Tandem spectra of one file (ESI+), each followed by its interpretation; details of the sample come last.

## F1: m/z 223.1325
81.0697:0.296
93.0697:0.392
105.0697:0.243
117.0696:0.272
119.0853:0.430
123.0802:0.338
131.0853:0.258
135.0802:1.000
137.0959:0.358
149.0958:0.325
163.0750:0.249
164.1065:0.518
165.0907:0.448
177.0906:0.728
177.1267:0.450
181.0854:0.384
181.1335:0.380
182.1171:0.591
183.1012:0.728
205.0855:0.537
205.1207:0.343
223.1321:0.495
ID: C13H19O3+; most likely C13H18O3 as [M+H]+. No structure assigned. Estimated probability 0.74. Retention 210 s.
Peak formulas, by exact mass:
81.0697 C6H9+
93.0697 C7H9+
105.0697 C8H9+
117.0696 C9H9+
119.0853 C9H11+
123.0802 C8H11O+
131.0853 C10H11+ (loss of C3H8O3)
135.0802 C9H11O+ (loss of C4H8O2)
137.0959 C9H13O+ (loss of C4H6O2)
149.0958 C10H13O+ (loss of C3H6O2)
163.0750 C10H11O2+ (loss of C3H8O)
165.0907 C10H13O2+ (loss of C3H6O)
177.0906 C11H13O2+ (loss of C2H6O)
177.1267 C12H17O+ (loss of CH2O2)
181.0854 C10H13O3+ (loss of C3H6)
183.1012 C10H15O3+ (loss of C3H4)
223.1321 C13H19O3+ (precursor)

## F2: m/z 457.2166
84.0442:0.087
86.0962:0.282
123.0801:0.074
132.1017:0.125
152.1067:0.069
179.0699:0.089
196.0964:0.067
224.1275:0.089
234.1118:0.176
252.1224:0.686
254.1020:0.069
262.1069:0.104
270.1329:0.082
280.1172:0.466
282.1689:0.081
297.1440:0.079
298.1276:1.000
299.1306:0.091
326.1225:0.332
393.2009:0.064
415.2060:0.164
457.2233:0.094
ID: C21H33N2O9+; most likely C21H32N2O9 as [M+H]+. No structure assigned. A better scan would help confirm this. Estimated probability 0.73. Retention 210 s.
Peak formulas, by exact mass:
84.0442 C4H6NO+
86.0962 C5H12N+
123.0801 C8H11O+
132.1017 C6H14NO2+
152.1067 C9H14NO+
179.0699 C10H11O3+
196.0964 C10H14NO3+
224.1275 C12H18NO3+
234.1118 C13H16NO3+
252.1224 C13H18NO4+
254.1020 C12H16NO5+
262.1069 C14H16NO4+
270.1329 C13H20NO5+
280.1172 C14H18NO5+
282.1689 C15H24NO4+
297.1440 C14H21N2O5+
298.1276 C14H20NO6+
326.1225 C15H20NO7+
393.2009 C20H29N2O6+ (loss of CH2O2 + H2O)
415.2060 C19H31N2O8+ (loss of C2H2O)

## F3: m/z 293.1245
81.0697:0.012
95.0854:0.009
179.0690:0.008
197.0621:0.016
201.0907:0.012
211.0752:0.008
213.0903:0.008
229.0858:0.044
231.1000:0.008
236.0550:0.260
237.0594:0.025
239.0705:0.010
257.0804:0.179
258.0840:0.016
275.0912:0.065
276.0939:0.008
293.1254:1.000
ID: [M+Na]+ of C16H18N2O2; best candidate, uncertain: Quinolactacin A, CCC(C)C1N=C(O)c2c1n(C)c1ccccc1c2=O. Class: Quinolines and derivatives. Estimated probability 0.65. Retention 211 s.
Chance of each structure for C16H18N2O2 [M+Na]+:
65% Quinolactacin A, CCC(C)C1N=C(O)c2c1n(C)c1ccccc1c2=O
5% Quinolactacin E, CC(C)CC1NC(=O)c2c1n(C)c1ccccc1c2=O
30% something else
Peak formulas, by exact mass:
81.0697 C6H9+
201.0907 C13H13O2+ (loss of C3H5N2Na)
236.0550 C12H9N2NaO2+•
293.1254 C16H18N2NaO2+ (precursor)

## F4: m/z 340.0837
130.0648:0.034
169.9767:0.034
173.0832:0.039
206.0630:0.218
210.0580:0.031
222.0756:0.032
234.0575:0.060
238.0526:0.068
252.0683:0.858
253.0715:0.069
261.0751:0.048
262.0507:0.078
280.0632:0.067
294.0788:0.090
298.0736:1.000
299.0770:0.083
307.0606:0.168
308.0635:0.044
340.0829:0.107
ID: C15H18NO6S+; most likely C15H17NO6S as [M+H]+. No structure assigned. Class: Carboxylic acids and derivatives. Estimated probability 0.75. Retention 211 s.
Peak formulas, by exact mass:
206.0630 C11H12NOS+
234.0575 C12H12NO2S+
238.0526 C11H12NO3S+
252.0683 C12H14NO3S+ (loss of C3H4O3)
261.0751 C14H13O5+ (loss of CH5NOS)
280.0632 C13H14NO4S+ (loss of C2H4O2)
294.0788 C14H16NO4S+ (loss of CH2O2)
298.0736 C13H16NO5S+ (loss of C2H2O)
340.0829 C15H18NO6S+ (precursor)

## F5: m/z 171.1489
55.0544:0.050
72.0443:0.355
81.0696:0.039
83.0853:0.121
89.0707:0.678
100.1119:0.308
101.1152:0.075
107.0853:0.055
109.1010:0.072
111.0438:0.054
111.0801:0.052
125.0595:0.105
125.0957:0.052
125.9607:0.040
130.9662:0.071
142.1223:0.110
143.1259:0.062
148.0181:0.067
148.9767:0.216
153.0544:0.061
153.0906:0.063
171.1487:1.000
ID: C9H19N2O+; most likely C9H18N2O as [M+H]+. No structure assigned. Estimated probability 0.84. Retention 212 s.
Peak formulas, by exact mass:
55.0544 C4H7+
72.0443 C3H6NO+ (loss of C6H13N)
81.0696 C6H9+ (loss of C3H10N2O)
83.0853 C6H11+ (loss of C3H8N2O)
89.0707 C3H9N2O+ (loss of C6H10)
100.1119 C6H14N+ (loss of C3H5NO)
107.0853 C8H11+ (loss of CH8N2O)
109.1010 C8H13+ (loss of CH6N2O)
111.0801 C7H11O+ (loss of C2H8N2)
125.0957 C8H13O+ (loss of CH6N2)
142.1223 C8H16NO+ (loss of CH3N)
171.1487 C9H19N2O+ (precursor)

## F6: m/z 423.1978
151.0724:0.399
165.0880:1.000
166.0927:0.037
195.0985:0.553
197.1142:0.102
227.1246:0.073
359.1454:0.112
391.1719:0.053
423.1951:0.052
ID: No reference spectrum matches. No confident formula. Retention 212 s.

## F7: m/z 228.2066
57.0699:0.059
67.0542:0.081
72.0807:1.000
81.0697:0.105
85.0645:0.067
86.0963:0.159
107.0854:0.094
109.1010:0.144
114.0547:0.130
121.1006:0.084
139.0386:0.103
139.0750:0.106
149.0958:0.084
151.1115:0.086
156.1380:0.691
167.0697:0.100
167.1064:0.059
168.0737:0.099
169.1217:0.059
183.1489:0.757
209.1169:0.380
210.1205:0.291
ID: Composition C12H26N3O+; not identified further. A better scan would help confirm this. Estimated probability 0.94. Retention 213 s.
Peak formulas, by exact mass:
57.0699 C4H9+
67.0542 C5H7+
72.0807 C4H10N+
81.0697 C6H9+
85.0645 C5H9O+
86.0963 C5H12N+
107.0854 C8H11+
109.1010 C8H13+
121.1006 C9H13+
156.1380 C9H18NO+ (loss of C3H8N2)
183.1489 C10H19N2O+ (loss of C2H7N)

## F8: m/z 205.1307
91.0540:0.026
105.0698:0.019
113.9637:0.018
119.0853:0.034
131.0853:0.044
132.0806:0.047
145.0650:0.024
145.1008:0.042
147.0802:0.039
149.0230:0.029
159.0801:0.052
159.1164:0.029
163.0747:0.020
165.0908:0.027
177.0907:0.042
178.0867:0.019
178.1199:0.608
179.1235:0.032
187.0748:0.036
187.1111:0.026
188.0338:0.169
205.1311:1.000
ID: Ion formula probably C10H18N2NaO+. A better scan would help confirm this. Estimated probability 0.81. Retention 213 s.
Peak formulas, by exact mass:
91.0540 C7H7+
119.0853 C9H11+ (loss of CH7N2NaO)
131.0853 C10H11+ (loss of H7N2NaO)
132.0806 C9H10N+ (loss of CH8NNaO)
178.1199 C9H17NNaO+ (loss of HCN)
205.1311 C10H18N2NaO+ (precursor)

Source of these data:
Organism or sample type: Alternaria
Mass spectrometer: Q Exactive
Preparation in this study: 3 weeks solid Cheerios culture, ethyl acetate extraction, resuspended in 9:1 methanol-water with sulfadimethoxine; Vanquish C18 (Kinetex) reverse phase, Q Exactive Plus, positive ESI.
Run details: extract: ethyl acetate; material: fungal culture extract; time: 3 weeks; method: C18 reverse phase, positive ESI, Q Exactive
Title: Chemical and Genetic Fungal Diversity
